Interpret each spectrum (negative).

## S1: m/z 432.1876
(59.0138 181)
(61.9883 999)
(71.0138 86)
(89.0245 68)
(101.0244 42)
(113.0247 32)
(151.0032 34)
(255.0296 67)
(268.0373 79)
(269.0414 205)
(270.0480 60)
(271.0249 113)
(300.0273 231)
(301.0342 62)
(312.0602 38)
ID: Formula candidates: C19H30NO10- (55% of fragment height). If C19H30NO10-: fragment formulas: 270.0480 C7H12NO10-, 101.0244 C4H5O3-, 89.0245 C3H5O3-, 71.0138 C3H3O2-, 59.0138 C2H3O2-. CE 27.5.

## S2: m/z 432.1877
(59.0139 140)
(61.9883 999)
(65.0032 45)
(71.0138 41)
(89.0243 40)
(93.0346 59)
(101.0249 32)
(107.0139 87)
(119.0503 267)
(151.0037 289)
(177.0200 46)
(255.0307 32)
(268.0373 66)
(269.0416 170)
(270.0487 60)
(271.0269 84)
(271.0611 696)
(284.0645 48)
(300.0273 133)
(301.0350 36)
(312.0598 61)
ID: Low-mass fragments fit 93.0346 C6H5O-, 59.0139 C2H3O2-. CE 27.5.

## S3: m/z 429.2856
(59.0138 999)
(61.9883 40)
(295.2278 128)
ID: C23H41O7-; most likely C23H42O7 as [M-H]-. No structure assigned. Class: Fatty Acyls. CE 27.5.
Annotated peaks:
- 59.0138 C2H3O2-
- 295.2278 C18H31O3-

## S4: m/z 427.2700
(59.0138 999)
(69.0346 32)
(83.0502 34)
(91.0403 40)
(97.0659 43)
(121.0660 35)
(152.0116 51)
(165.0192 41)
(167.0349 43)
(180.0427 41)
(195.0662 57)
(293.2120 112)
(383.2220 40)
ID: Best ion formula, uncertain: C23H39O7-. CE 27.5.
Annotated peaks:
- 59.0138 C2H3O2-
- 91.0403 C3H7O3-
- 97.0659 C6H9O-
- 165.0192 C8H5O4-
- 167.0349 C8H7O4-
- 195.0662 C10H11O4-
- 293.2120 C18H29O3-

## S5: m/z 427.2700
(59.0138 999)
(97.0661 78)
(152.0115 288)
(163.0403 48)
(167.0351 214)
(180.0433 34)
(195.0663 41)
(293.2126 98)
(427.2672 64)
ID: Best ion formula, uncertain: C23H39O7-. CE 27.5.
Annotated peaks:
- 59.0138 C2H3O2-
- 97.0661 C6H9O-
- 152.0115 C7H4O4-•
- 163.0403 C9H7O3-
- 167.0351 C8H7O4-
- 195.0663 C10H11O4-
- 293.2126 C18H29O3-
- 427.2672 precursor

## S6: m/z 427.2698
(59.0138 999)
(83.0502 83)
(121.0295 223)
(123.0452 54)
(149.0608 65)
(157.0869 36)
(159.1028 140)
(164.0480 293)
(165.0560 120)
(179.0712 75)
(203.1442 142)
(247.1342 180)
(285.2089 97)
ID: Formula candidates: C23H39O7- (76% of fragment height). If C23H39O7-: fragment formulas: 203.1442 C14H19O-, 179.0712 C10H11O3-, 165.0560 C9H9O3-, 159.1028 C8H15O3-, 149.0608 C9H9O2-, 123.0452 C7H7O2-, 121.0295 C7H5O2-, 83.0502 C5H7O-, 59.0138 C2H3O2-. CE 27.5.

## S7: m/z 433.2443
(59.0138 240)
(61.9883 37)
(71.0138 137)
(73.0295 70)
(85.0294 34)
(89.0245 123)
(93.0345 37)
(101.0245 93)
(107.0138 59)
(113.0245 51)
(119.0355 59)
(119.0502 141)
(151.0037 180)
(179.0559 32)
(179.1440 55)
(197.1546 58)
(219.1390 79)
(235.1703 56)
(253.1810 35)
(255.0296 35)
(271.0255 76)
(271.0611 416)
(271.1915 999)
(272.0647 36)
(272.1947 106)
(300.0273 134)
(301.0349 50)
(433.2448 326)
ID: C21H37O9-; most likely C21H38O9 as [M-H]-. No structure assigned. Class: Prenol lipids. CE 27.5.
Annotated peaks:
- 59.0138 C2H3O2-
- 71.0138 C3H3O2-
- 73.0295 C3H5O2-
- 89.0245 C3H5O3-
- 101.0245 C4H5O3-
- 113.0245 C5H5O3-
- 119.0355 C4H7O4-
- 119.0502 C8H7O-
- 179.1440 C12H19O-
- 197.1546 C12H21O2-
- 219.1390 C14H19O2-
- 235.1703 C15H23O2-
- 271.1915 C15H27O4-
- 433.2448 precursor

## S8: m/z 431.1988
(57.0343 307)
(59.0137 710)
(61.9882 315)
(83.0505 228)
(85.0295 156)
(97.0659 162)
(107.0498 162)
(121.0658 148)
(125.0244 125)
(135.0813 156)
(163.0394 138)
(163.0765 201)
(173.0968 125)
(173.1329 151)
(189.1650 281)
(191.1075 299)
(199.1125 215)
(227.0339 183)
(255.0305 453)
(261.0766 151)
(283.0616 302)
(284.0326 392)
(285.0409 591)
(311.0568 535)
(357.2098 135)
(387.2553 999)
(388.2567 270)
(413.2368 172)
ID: Low-mass fragments fit 125.0244 C6H5O3-, 121.0658 C8H9O-, 97.0659 C6H9O-, 85.0295 C4H5O2-, 83.0505 C5H7O-, 59.0137 C2H3O2-, 57.0343 C3H5O-. CE 27.5.

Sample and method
Source given for the study: Laurus nobilis
Acquired on: Q Exactive
Study: Reference metabolome of Laurus nobilis, several tissues, redundant spectra removed
